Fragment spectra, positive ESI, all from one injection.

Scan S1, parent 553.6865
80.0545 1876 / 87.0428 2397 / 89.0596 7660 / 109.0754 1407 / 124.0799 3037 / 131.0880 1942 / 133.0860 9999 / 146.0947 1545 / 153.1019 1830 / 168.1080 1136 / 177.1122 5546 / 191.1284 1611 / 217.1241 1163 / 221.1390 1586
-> By mass alone: 89.0596 C4H9O2+. Possible markers: 89.0596 (polyethylene glycol unit). Eluted at 274 s.

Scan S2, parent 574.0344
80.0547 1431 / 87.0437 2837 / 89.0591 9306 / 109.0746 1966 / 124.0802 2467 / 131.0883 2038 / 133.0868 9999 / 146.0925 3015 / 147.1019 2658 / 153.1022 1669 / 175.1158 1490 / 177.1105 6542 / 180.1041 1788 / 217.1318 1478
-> By mass alone: 153.1022 C8H13N2O+, 147.1019 C7H15O3+, 146.0925 C5H12N3O2+, 89.0591 C4H9O2+, 87.0437 C4H7O2+. Possible markers: 89.0591 (polyethylene glycol unit). Eluted at 274 s.

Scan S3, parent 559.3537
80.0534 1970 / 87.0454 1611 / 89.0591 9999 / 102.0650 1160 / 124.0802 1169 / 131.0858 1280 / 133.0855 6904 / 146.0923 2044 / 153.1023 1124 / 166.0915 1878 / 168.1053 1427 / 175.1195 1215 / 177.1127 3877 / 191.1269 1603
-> By mass alone: 153.1023 C8H13N2O+, 146.0923 C5H12N3O2+, 131.0858 C10H11+. Eluted at 274 s.

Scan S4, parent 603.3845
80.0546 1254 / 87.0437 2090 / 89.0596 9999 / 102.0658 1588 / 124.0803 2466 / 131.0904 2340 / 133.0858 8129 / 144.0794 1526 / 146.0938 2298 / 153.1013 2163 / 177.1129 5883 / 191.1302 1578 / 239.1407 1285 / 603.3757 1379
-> By mass alone: 102.0658 C3H8N3O+, 89.0596 C4H9O2+, 87.0437 C4H7O2+. Possible markers: 89.0596 (polyethylene glycol unit). Eluted at 275 s.

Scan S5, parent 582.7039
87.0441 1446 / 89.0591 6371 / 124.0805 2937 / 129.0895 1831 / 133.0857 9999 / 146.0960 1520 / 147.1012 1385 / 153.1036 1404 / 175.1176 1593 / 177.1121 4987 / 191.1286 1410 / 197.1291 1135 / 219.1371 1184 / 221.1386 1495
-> By mass alone: 146.0960 C10H12N+, 87.0441 C4H7O2+. Eluted at 275 s.

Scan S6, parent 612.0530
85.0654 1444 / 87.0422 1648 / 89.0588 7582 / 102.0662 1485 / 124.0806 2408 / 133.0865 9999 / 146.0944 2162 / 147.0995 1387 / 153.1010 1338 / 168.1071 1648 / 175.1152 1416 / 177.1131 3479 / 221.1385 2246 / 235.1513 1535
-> By mass alone: 102.0662 C3H8N3O+, 85.0654 C5H9O+. Eluted at 276 s.

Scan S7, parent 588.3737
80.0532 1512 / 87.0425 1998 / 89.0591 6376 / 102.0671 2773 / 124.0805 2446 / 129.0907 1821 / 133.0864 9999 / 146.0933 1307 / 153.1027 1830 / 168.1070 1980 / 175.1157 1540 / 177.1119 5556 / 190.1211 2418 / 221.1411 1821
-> By mass alone: 153.1027 C8H13N2O+. Eluted at 276 s.

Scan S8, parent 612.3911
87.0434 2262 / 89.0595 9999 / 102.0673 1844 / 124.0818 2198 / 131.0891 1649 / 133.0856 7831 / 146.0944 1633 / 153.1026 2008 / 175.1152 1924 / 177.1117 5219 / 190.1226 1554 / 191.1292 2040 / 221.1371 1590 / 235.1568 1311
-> By mass alone: 153.1026 C8H13N2O+, 89.0595 C4H9O2+. Possible markers: 89.0595 (polyethylene glycol unit). Eluted at 276 s.

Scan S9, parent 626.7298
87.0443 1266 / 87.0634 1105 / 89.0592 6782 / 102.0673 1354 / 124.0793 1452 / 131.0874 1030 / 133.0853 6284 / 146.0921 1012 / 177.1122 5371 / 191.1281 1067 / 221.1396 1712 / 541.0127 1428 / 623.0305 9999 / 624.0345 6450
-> By mass alone: 146.0921 C5H12N3O2+, 89.0592 C4H9O2+, 87.0443 C4H7O2+. Possible markers: 89.0592 (polyethylene glycol unit). Eluted at 276 s.

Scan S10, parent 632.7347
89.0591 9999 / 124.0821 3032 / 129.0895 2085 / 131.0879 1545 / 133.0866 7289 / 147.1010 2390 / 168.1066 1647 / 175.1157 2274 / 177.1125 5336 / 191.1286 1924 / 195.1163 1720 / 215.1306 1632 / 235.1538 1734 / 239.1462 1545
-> By mass alone: 89.0591 C4H9O2+. Possible markers: 89.0591 (polyethylene glycol unit). Eluted at 276 s.

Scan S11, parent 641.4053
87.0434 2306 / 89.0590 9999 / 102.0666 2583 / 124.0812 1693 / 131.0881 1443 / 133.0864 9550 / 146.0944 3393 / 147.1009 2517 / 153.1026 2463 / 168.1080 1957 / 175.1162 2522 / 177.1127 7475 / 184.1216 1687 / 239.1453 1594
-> By mass alone: 153.1026 C8H13N2O+. Eluted at 277 s.

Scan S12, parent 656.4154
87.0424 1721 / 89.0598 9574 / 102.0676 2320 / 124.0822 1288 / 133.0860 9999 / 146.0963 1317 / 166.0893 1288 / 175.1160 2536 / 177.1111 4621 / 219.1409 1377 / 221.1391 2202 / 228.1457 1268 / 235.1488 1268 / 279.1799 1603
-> By mass alone: 146.0963 C10H12N+, 89.0598 C4H9O2+. Possible markers: 89.0598 (polyethylene glycol unit). Eluted at 277 s.

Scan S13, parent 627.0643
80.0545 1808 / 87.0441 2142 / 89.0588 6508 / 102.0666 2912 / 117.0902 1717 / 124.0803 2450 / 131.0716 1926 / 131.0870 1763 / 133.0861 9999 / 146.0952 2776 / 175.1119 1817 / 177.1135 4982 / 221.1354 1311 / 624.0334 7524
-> By mass alone: 87.0441 C4H7O2+. Eluted at 277 s.

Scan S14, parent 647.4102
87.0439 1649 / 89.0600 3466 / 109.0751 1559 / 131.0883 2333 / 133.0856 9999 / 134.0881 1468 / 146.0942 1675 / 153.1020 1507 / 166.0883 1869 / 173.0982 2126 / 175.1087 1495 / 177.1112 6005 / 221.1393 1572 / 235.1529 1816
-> By mass alone: 89.0600 C4H9O2+, 87.0439 C4H7O2+. Possible markers: 89.0600 (polyethylene glycol unit). Eluted at 277 s.

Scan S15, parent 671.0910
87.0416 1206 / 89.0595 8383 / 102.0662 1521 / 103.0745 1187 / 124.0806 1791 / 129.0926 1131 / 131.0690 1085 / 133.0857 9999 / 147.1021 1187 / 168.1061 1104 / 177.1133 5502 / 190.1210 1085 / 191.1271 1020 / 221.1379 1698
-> By mass alone: 147.1021 C7H15O3+, 102.0662 C3H8N3O+, 89.0595 C4H9O2+. Possible markers: 89.0595 (polyethylene glycol unit). Eluted at 278 s.

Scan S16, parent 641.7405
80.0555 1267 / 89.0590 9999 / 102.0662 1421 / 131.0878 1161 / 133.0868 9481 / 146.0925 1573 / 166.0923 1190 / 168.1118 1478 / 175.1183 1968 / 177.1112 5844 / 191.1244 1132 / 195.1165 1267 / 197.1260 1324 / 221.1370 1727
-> By mass alone: 146.0925 C5H12N3O2+, 102.0662 C3H8N3O+. Eluted at 278 s.

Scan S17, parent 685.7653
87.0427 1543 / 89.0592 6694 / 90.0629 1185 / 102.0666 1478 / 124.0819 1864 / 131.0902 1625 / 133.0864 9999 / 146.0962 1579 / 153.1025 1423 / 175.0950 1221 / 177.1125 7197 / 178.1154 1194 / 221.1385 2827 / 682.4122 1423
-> By mass alone: 153.1025 C8H13N2O+, 146.0962 C10H12N+, 89.0592 C4H9O2+. Possible markers: 89.0592 (polyethylene glycol unit). Eluted at 278 s.

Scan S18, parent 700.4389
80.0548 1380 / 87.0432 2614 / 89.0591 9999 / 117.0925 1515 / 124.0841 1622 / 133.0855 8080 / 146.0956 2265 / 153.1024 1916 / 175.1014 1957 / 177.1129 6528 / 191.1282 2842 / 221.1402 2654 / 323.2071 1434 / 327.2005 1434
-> By mass alone: 153.1024 C8H13N2O+, 89.0591 C4H9O2+. Possible markers: 89.0591 (polyethylene glycol unit). Eluted at 280 s.

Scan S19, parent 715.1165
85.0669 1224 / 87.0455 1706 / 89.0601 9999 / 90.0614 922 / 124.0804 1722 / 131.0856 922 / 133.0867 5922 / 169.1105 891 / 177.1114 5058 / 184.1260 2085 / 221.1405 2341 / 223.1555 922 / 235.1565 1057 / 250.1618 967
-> By mass alone: 131.0856 C10H11+, 89.0601 C4H9O2+. Possible markers: 89.0601 (polyethylene glycol unit). Eluted at 280 s.

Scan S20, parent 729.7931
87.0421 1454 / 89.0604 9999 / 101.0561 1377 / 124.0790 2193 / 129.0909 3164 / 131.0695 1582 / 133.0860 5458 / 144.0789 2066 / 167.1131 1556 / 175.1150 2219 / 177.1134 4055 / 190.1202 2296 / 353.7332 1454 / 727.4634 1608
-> By mass alone: 89.0604 C4H9O2+. Possible markers: 89.0604 (polyethylene glycol unit). Eluted at 280 s.

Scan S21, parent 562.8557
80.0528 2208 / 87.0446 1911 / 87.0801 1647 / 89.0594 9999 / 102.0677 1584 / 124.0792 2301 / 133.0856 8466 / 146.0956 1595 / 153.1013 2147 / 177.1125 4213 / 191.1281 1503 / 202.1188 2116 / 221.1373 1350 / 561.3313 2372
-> By mass alone: 89.0594 C4H9O2+, 87.0446 C4H7O2+. Possible markers: 89.0594 (polyethylene glycol unit). Eluted at 280 s.

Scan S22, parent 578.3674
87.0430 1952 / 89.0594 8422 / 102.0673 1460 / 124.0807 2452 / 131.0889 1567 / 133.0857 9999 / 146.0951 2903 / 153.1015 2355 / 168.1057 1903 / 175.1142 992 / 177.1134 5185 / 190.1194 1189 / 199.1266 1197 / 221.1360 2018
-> By mass alone: 89.0594 C4H9O2+. Possible markers: 89.0594 (polyethylene glycol unit). Eluted at 281 s.

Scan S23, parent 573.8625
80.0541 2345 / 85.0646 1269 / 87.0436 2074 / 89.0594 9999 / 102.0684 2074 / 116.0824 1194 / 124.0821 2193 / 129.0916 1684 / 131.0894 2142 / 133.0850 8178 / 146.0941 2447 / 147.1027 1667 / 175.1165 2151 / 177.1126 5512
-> By mass alone: 129.0916 C7H13O2+, 89.0594 C4H9O2+, 87.0436 C4H7O2+. Possible markers: 89.0594 (polyethylene glycol unit). Eluted at 281 s.

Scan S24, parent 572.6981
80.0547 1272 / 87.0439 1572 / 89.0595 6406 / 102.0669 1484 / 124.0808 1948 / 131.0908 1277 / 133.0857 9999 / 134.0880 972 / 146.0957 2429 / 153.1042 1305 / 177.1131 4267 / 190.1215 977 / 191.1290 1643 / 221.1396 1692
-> By mass alone: 89.0595 C4H9O2+, 87.0439 C4H7O2+. Possible markers: 89.0595 (polyethylene glycol unit). Eluted at 281 s.

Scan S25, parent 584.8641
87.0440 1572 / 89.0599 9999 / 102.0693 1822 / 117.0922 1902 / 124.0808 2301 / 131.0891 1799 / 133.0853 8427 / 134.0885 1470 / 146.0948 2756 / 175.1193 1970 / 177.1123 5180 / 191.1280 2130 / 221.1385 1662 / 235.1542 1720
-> By mass alone: 89.0599 C4H9O2+, 87.0440 C4H7O2+. Possible markers: 89.0599 (polyethylene glycol unit). Eluted at 281 s.

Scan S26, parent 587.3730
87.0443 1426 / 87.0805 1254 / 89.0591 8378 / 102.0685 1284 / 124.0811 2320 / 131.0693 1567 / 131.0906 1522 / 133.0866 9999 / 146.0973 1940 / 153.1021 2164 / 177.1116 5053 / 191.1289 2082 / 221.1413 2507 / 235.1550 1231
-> By mass alone: 146.0973 C10H12N+, 87.0805 C5H11O+, 87.0443 C4H7O2+. Eluted at 282 s.

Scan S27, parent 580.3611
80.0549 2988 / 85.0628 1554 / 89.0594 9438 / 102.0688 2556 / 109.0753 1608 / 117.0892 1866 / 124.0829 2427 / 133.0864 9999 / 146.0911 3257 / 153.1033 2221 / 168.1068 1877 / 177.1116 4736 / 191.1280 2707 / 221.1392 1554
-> By mass alone: 89.0594 C4H9O2+. Possible markers: 89.0594 (polyethylene glycol unit). Eluted at 282 s.

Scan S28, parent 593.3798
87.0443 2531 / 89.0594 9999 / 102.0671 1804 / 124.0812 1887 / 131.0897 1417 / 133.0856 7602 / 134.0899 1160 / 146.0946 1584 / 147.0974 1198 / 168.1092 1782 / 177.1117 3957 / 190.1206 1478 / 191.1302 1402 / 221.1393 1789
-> By mass alone: 89.0594 C4H9O2+, 87.0443 C4H7O2+. Possible markers: 89.0594 (polyethylene glycol unit). Eluted at 282 s.

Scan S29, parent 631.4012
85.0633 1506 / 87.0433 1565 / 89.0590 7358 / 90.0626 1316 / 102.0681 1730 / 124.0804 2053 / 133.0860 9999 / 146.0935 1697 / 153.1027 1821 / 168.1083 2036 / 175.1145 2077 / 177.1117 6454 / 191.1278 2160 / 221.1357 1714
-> By mass alone: 153.1027 C8H13N2O+. Eluted at 283 s.

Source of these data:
Sample origin: Homo sapiens
Acquired on: maXis impact HD
Material: stool (fecal swab)
Method: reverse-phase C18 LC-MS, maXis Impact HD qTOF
Extract: 90% ethanol-water
Title: American Gut Phase 1 - Metabolomics
